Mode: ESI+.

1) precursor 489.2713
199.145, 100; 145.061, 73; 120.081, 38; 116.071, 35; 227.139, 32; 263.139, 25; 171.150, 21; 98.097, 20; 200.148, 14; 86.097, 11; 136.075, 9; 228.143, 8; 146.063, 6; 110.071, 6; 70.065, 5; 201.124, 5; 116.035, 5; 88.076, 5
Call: Tentative composition C25H37N4O6+. (p = 0.64). RT 3.6 min.
Annotated peaks: m/z 263.139 C14H19N2O3+; m/z 227.139 C11H19N2O3+; m/z 201.124 C9H17N2O3+; m/z 199.145 C10H19N2O2+; m/z 171.150 C9H19N2O+; m/z 145.061 C5H9N2O3+; m/z 136.075 C8H10NO+; m/z 120.081 C8H10N+; m/z 116.071 C5H10NO2+; m/z 116.035 C4H6NO3+; m/z 110.071 C5H8N3+; m/z 98.097 C6H12N+; m/z 88.076 C4H10NO+; m/z 86.097 C5H12N+; m/z 70.065 C4H8N+

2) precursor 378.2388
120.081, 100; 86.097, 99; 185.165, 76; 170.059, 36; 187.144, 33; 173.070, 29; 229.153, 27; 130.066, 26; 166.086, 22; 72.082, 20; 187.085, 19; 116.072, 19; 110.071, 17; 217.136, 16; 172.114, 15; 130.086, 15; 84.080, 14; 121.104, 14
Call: Tentative composition C20H32N3O4+. (p = 0.85). RT 3.6 min.
Candidates for C20H31N3O4 [M+H]+, with the chance of each: Leu-Val-Phe, CC(C)CC(N)C(=O)NC(C(=O)NC(Cc1ccccc1)C(=O)O)C(C)C (0.16); Val-Leu-Phe, CC(C)CC(NC(=O)C(N)C(C)C)C(=O)NC(Cc1ccccc1)C(=O)O (0.09); Ile-Val-Phe, CCC(C)C(N)C(=O)NC(C(=O)NC(Cc1ccccc1)C(=O)O)C(C)C (0.07); Val-Ile-Phe, CCC(C)C(NC(=O)C(N)C(C)C)C(=O)NC(Cc1ccccc1)C(=O)O (0.06); something else (0.62)
Annotated peaks: m/z 229.153 C11H21N2O3+; m/z 217.136 C13H17N2O+; m/z 187.144 C9H19N2O2+; m/z 187.085 C11H11N2O+; m/z 185.165 C10H21N2O+; m/z 173.070 C10H9N2O+; m/z 172.114 C12H14N+; m/z 170.059 C11H8NO+; m/z 166.086 C9H12NO2+; m/z 130.086 C6H12NO2+; m/z 130.066 C9H8N+; m/z 120.081 C8H10N+; m/z 116.072 C5H10NO2+; m/z 110.071 C5H8N3+; m/z 86.097 C5H12N+; m/z 84.080 C5H10N+; m/z 72.082 C4H10N+

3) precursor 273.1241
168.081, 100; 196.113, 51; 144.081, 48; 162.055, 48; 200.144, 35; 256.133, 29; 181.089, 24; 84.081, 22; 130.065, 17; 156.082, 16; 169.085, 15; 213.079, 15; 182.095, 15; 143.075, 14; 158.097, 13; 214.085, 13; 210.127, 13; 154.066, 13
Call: Precursor loses C5H7NO3 to 144.081. Small ions: 84.081 C5H10N+. Often a marker: 84.081 (lysine or pipecolate immonium); isomers are possible. Formula candidates: C15H17N2O3+, score 0.47. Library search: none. RT 3.6 min.

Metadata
Source: Mus musculus
MS platform: maXis
Preparation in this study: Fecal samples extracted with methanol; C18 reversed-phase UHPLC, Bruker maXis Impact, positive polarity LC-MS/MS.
Material: feces
Extract: methanol
Method: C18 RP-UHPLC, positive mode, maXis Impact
Data set: SEED Mouse Fecal
